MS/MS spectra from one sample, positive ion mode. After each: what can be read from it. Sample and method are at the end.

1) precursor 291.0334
158.9764 100 C7H5Cl2+
160.9734 36
145.0651 29 C10H9O+
291.0338 26 C16H13Cl2O+ precursor
107.0492 18 C7H7O+
159.9797 9
166.0864 7
132.0573 5
196.9925 3
168.1020 2
117.0701 2
131.0494 2
-> Ion formula probably C16H13Cl2O+. Estimated probability 0.89. Elutes at 221 s.

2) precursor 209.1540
149.0599 100
151.1120 80 C10H15O+ (C3H6O lost)
133.1015 77 C10H13+ (C3H8O2 lost)
177.0549 75
55.0183 70 C3H3O+
119.0858 61 C9H11+ (C4H10O2 lost)
149.0963 58 C10H13O+ (C3H8O lost)
71.0495 56 C4H7O+
93.0699 56 C7H9+
99.0441 52 C5H7O2+
123.0807 50 C8H11O+ (C5H10O lost)
105.0700 49 C8H9+
121.0650 46 C8H9O+ (C5H12O lost)
107.0856 45 C8H11+
121.1013 44 C9H13+ (C4H8O2 lost)
173.1328 42 C13H17+ (2 H2O lost)
131.0859 41 C10H11+ (C3H10O2 lost)
98.9843 41
191.0706 39
163.1118 39 C11H15O+ (C2H6O lost)
153.0911 37 C9H13O2+ (C4H8 lost)
85.0649 36 C5H9O+
95.0856 36 C7H11+
145.1014 35 C11H13+ (C2H8O2 lost)
81.0700 34 C6H9+
125.0600 33 C7H9O2+ (C6H12 lost)
109.1013 33 C8H13+
191.1070 32
109.0649 32 C7H9O+
209.1540 29 C13H21O2+ precursor
135.0807 28 C9H11O+ (C4H10O lost)
95.0492 27 C6H7O+
97.0649 26 C6H9O+
191.1435 25 C13H19O+ (H2O lost)
149.1327 23 C11H17+ (C2H4O2 lost)
145.0286 22
-> Ion C13H21O2+, likely [M+H]+ of C13H20O2; structure open. Estimated probability 0.89. Elutes at 184 s.

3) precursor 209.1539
149.0599 100
105.0336 55 C7H5O+
99.0441 18 C5H7O2+
109.1013 16 C8H13+
99.0805 15 C6H11O+
153.0911 12 C9H13O2+ (C4H8 lost)
133.1015 9 C10H13+ (C3H8O2 lost)
93.0699 9 C7H9+
165.1275 7 C11H17O+ (C2H4O lost)
109.0650 7 C7H9O+
71.0494 5 C4H7O+
83.0493 5 C5H7O+
127.0756 5 C7H11O2+ (C6H10 lost)
191.1070 5
111.0806 5 C7H11O+ (C6H10O lost)
151.1119 5 C10H15O+ (C3H6O lost)
209.1539 4 C13H21O2+ precursor
95.0492 4 C6H7O+
145.1014 4 C11H13+ (C2H8O2 lost)
107.0856 4 C8H11+
173.1327 4
81.0700 3
163.1117 3
149.1326 3
135.0807 3
105.0700 3
121.1014 3
119.0857 3
123.0807 2
147.1171 2
131.0858 2
85.0649 2
-> Ion C13H21O2+, likely [M+H]+ of C13H20O2; structure open. Estimated probability 0.89. Elutes at 199 s.

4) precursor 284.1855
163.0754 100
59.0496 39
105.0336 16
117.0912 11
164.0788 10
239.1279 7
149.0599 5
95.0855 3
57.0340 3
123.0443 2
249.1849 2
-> Ion formula probably C15H26NO4+. Some main peaks are unassigned, so the spectrum may be mixed. Elutes at 235 s.

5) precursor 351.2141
351.2142 100 C18H32NaO5+ precursor
95.0855 9 C7H11+
93.0699 7 C7H9+
91.0542 6 C7H7+
83.0856 5 C6H11+
81.0700 5 C6H9+
109.1013 5 C8H13+
123.0805 4 C8H11O+
113.0963 4 C7H13O+
137.0962 4 C9H13O+
333.2048 4 C18H30NaO4+ (H2O lost)
109.0648 4 C7H9O+
69.0701 4 C5H9+
99.0441 4 C5H7O2+
97.0648 4 C6H9O+
149.0964 4 C10H13O+
125.0962 4 C8H13O+
113.0597 4 C6H9O2+
133.1014 4 C10H13+
157.1016 4 C12H13+
105.0700 4 C8H9+
135.1174 4 C10H15+
85.0649 3 C5H9O+
299.2017 3
121.1016 3 C9H13+
183.1019 3 C10H15O3+
335.2199 3
163.1117 3 C11H15O+
99.0802 3 C6H11O+
55.0547 3 C4H7+
217.1070 3 C10H17O5+
89.0598 3
297.2209 3
157.0862 3 C8H13O3+
111.0805 3 C7H11O+
139.0758 3 C8H11O2+
-> Ion C18H32NaO5+, likely [M+Na]+ of C18H32O5; structure open. Another ion of the same compound would help confirm this. Estimated probability 0.84. Elutes at 240 s.

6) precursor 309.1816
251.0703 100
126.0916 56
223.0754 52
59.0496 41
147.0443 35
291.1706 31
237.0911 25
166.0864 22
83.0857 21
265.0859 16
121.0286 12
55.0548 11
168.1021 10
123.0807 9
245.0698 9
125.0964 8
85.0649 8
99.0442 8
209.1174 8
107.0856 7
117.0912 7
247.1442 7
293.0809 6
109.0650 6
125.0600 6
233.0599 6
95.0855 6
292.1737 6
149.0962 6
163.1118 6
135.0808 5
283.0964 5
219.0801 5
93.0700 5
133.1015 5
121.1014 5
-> Losses from the precursor: H2O to 291.1706. Small ions: 163.1118 C11H15O+, 149.0962 C10H13O+, 135.0808 C9H11O+, 133.1015 C10H13+, 126.0916 C7H12NO+, 125.0964 C8H13O+, 125.0600 C7H9O2+, 123.0807 C8H11O+, 121.1014 C9H13+, 117.0912 C6H13O2+, 109.0650 C7H9O+, 107.0856 C8H11+, 99.0442 C5H7O2+, 95.0855 C7H11+, 93.0700 C7H9+, 85.0649 C5H9O+, 83.0857 C6H11+, 59.0496 C3H7O+, 55.0548 C4H7+. Elutes at 185 s.

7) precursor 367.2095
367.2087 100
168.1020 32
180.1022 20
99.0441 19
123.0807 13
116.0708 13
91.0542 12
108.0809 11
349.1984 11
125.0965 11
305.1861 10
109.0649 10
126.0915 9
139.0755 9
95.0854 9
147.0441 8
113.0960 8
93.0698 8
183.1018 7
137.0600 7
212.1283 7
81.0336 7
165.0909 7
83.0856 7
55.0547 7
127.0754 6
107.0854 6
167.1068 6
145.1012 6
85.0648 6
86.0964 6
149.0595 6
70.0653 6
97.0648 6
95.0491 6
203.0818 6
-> Losses from the precursor: H2O to 349.1984. Small ions: 145.1012 C11H13+, 137.0600 C8H9O2+, 127.0754 C7H11O2+, 126.0915 C7H12NO+, 125.0965 C8H13O+, 123.0807 C8H11O+, 116.0708 C5H10NO2+, 113.0960 C7H13O+, 109.0649 C7H9O+, 108.0809 C7H10N+, 107.0854 C8H11+, 99.0441 C5H7O2+, 97.0648 C6H9O+, 95.0854 C7H11+, 95.0491 C6H7O+, 93.0698 C7H9+, 91.0542 C7H7+, 86.0964 C5H12N+, 85.0648 C5H9O+, 83.0856 C6H11+, 81.0336 C5H5O+, 70.0653 C4H8N+, 55.0547 C4H7+. Often a marker: 91.0542 (benzyl or tropylium), 86.0964 (leucine or isoleucine immonium), 70.0653 (proline immonium); isomers are possible. Elutes at 185 s.

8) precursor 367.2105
367.2091 100 C18H32NaO6+ precursor
99.0441 71 C5H7O2+
109.0649 30 C7H9O+
165.0911 26 C10H13O2+
123.0806 21 C8H11O+
219.0054 19
71.0495 19 C4H7O+
137.0964 18 C9H13O+
95.0855 17 C7H11+
93.0700 15 C7H9+
81.0701 14 C6H9+
95.0492 14 C6H7O+
107.0856 13 C8H11+
125.0599 13 C7H9O2+
183.1023 12 C10H15O3+
349.1992 12 C18H30NaO5+ (H2O lost)
180.1025 11
119.0856 11 C9H11+
101.0599 11 C5H9O2+
109.1013 11 C8H13+
97.0648 10 C6H9O+
147.0806 9 C10H11O+
105.0700 9 C8H9+
99.0804 9 C6H11O+
55.0547 9 C4H7+
188.0707 8
147.1170 8 C11H15+
85.0649 8 C5H9O+
127.0756 8 C7H11O2+
175.0393 8
121.1013 7 C9H13+
135.0807 7 C9H11O+
145.1014 7 C11H13+
155.1068 7 C9H15O2+
175.1121 7 C12H15O+
91.0542 7 C7H7+
-> Ion formula probably C18H32NaO6+. Estimated probability 0.56. Elutes at 211 s.

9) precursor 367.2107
101.0598 100 C5H9O2+
367.2088 59 C18H32NaO6+ precursor
116.0707 22
157.0970 17
225.1599 14
196.1337 14
315.1587 14
333.1703 13
123.0805 13 C8H11O+
69.0702 12 C5H9+
81.0700 10 C6H9+
99.0441 10 C5H7O2+
217.0861 10
125.0964 9 C8H13O+
135.0805 9 C9H11O+
59.0496 9 C3H7O+
55.0547 8 C4H7+
331.1901 8
95.0856 8 C7H11+
119.0859 8 C9H11+
209.1173 8 C12H17O3+
349.2000 8 C18H30NaO5+ (H2O lost)
95.0491 7 C6H7O+
97.0648 7 C6H9O+
109.1014 7 C8H13+
91.8877 7
70.0654 6
153.0909 6 C9H13O2+
179.1066 6 C11H15O2+
105.0701 6 C8H9+
235.1330 6
189.0550 6
127.0755 6 C7H11O2+
93.0700 6 C7H9+
67.0545 5 C5H7+
109.0649 5 C7H9O+
-> Ion formula probably C18H32NaO6+. Estimated probability 0.63. Elutes at 228 s.

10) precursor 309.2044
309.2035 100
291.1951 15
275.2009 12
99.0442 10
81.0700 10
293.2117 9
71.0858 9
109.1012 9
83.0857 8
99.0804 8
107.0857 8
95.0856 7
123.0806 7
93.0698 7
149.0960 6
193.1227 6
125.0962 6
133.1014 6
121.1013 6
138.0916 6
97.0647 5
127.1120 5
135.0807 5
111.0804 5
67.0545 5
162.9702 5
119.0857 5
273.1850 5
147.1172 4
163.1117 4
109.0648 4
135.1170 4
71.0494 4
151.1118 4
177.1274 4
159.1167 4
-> Losses from the precursor: H2O to 291.1951. Small ions: 163.1117 C11H15O+, 159.1167 C12H15+, 151.1118 C10H15O+, 149.0960 C10H13O+, 147.1172 C11H15+, 135.1170 C10H15+, 135.0807 C9H11O+, 133.1014 C10H13+, 127.1120 C8H15O+, 125.0962 C8H13O+, 123.0806 C8H11O+, 121.1013 C9H13+, 119.0857 C9H11+, 111.0804 C7H11O+, 109.1012 C8H13+, 109.0648 C7H9O+, 107.0857 C8H11+, 99.0804 C6H11O+, 99.0442 C5H7O2+, 97.0647 C6H9O+, 95.0856 C7H11+, 93.0698 C7H9+, 83.0857 C6H11+, 81.0700 C6H9+, 71.0858 C5H11+, 71.0494 C4H7O+, 67.0545 C5H7+. Elutes at 255 s.

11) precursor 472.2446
472.2445 100 C25H34N3O6+ precursor
287.1389 98 C16H19N2O3+
347.1605 79 C18H23N2O5+
180.1022 59 C10H14NO2+
329.1499 33 C18H21N2O4+
160.9733 29
126.0916 29 C7H12NO+
83.0857 26 C6H11+
269.1283 26 C16H17N2O2+
277.0361 21
196.0821 21 C6H14NO6+
330.1343 19 C18H20NO5+
55.0548 19 C4H7+
348.1635 16
288.1427 15
346.1488 14
412.2238 14 C23H30N3O4+ (C2H4O2 lost)
178.0712 13 C6H12NO5+
168.1020 12 C9H14NO2+
162.0911 10 C10H12NO+
302.1393 9 C17H20NO4+
166.0864 9 C9H12NO2+
129.0701 9 C10H9+
107.0857 7 C8H11+
108.0809 7 C7H10N+
91.0544 7 C7H7+
241.1336 6 C15H17N2O+
345.1444 6 C18H21N2O5+
81.0701 6 C6H9+
81.0337 6 C5H5O+
99.0443 6 C5H7O2+
86.0966 6 C5H12N+
284.1282 6 C17H18NO3+
312.1227 6 C18H18NO4+
125.0964 5 C8H13O+
181.1059 5
-> Ion C25H34N3O6+, likely [M+H]+ of C25H33N3O6; structure open. Class: Tetrapyrroles and derivatives. Estimated probability 0.89. Elutes at 216 s.

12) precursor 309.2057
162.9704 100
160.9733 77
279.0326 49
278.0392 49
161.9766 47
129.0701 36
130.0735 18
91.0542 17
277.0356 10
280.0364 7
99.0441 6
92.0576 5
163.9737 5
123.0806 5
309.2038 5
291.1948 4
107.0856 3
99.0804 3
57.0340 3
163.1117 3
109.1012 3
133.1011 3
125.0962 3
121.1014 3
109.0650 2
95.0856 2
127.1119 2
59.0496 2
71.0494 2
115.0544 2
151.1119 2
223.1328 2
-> The ion is C18H29O4+. This scan alone may not settle the call. Some main peaks are unassigned, so the spectrum may be mixed. Elutes at 231 s.

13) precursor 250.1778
250.1777 100 C13H25NNaO2+ precursor
59.0496 21 C3H7O+
95.0855 4 C7H11+
109.0649 3 C7H9O+
81.0699 3 C6H9+
121.1014 3 C9H13+
107.0856 3 C8H11+
109.1013 3 C8H13+
234.1485 3
145.1010 2 C11H13+
105.0698 2 C8H9+
135.1169 2 C10H15+
165.0911 2
147.1169 2 C11H15+
67.0546 2 C5H7+
109.0286 2
123.0806 2 C8H11O+
233.1320 2
233.1534 2
93.0699 2 C7H9+
85.0648 2 C5H9O+
149.0963 2 C10H13O+
57.0704 2 C4H9+
232.2062 2
135.0807 2 C9H11O+
133.1010 1 C10H13+
205.1588 1
163.9497 1
111.0805 1 C7H11O+
137.1750 1
191.1795 1
71.0859 1 C5H11+
205.1224 1
175.1116 1
83.9304 1
-> Tentatively 13-aminotridec-8-enoic acid, NCCCCC=CCCCCCCC(=O)O or a related isomer (C13H25NO2, [M+Na]+). Class: Fatty Acyls. Another ion of the same compound would help confirm this. Estimated probability 0.61. Elutes at 245 s.

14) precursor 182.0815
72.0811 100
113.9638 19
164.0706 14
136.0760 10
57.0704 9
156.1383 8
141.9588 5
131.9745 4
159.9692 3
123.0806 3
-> The ion is C9H12NO3+. Elutes at 190 s.

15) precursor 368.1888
180.9898 100
132.0117 99 C4H6NO2S+
310.1835 40 C17H28NO2S+ (C2H2O2 lost)
368.1887 32 C19H30NO4S+ precursor
116.0708 31 C5H10NO2+
152.9949 28
324.1986 28 C18H30NO2S+ (CO2 lost)
308.1682 25 C17H26NO2S+ (C2H4O2 lost)
162.9792 21
264.1783 18 C16H26NS+
93.0700 17 C7H9+
119.0857 15 C9H11+
81.0700 15 C6H9+
67.0546 14 C5H7+
86.0059 13 C3H4NS+
107.0855 13 C8H11+
133.1015 12 C10H13+
322.1831 12 C18H28NO2S+ (CH2O2 lost)
95.0855 12 C7H11+
79.0545 11 C6H7+
121.1013 10 C9H13+
109.1013 10 C8H13+
192.0328 10 C6H10NO4S+
88.0393 10 C3H6NO2+
146.0270 9 C5H8NO2S+
69.0702 9 C5H9+
123.0806 8 C8H11O+
105.0701 8 C8H9+
145.1015 8 C11H13+
91.0542 8 C7H7+
181.9934 7
309.1696 7
237.0524 7
123.1170 7 C9H15+
98.0599 6 C5H8NO+
187.1486 6 C14H19+
-> Ion C19H30NO4S+, likely [M+H]+ of C19H29NO4S; structure open. This scan alone may not settle the call. Estimated probability 0.75. Elutes at 251 s.

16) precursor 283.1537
261.0420 100
99.0441 89 C5H7O2+
183.1019 38 C10H15O3+
283.1520 36 C15H23O5+ precursor
71.0494 30 C4H7O+
165.0911 25 C10H13O2+
267.1015 20
125.0599 19 C7H9O2+
243.0312 18
225.0910 18
139.0756 15 C8H11O2+
97.0648 15 C6H9O+
123.0806 14 C8H11O+
137.0965 14 C9H13O+
268.0967 13
249.0909 12
81.0336 11 C5H5O+
95.0492 10 C6H7O+
109.0649 10 C7H9O+
95.0856 10 C7H11+
107.0492 9 C7H7O+
207.1017 9 C12H15O3+ (C3H8O2 lost)
93.0699 9 C7H9+
81.0701 8 C6H9+
105.0700 8 C8H9+
221.0964 8
225.0204 8
119.0857 8 C9H11+
83.0492 7 C5H7O+
187.0053 7
135.0807 7 C9H11O+
55.0547 7 C4H7+
205.1225 7 C13H17O2+ (C2H6O3 lost)
107.0855 7 C8H11+
101.0599 7 C5H9O2+
262.0448 7
-> Ion formula probably C15H23O5+. This scan alone may not settle the call. Estimated probability 0.90. Elutes at 182 s.
Candidates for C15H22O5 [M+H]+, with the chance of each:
  2,5,8,11,14-Pentadecanepentone, CC(=O)CCC(=O)CCC(=O)CCC(=O)CCC(C)=O 0.11
  4,4-bis(2-oxopropyl)nonane-2,5,8-trione, CC(=O)CCC(=O)C(CC(C)=O)(CC(C)=O)CC(C)=O 0.05
  none of these 0.84

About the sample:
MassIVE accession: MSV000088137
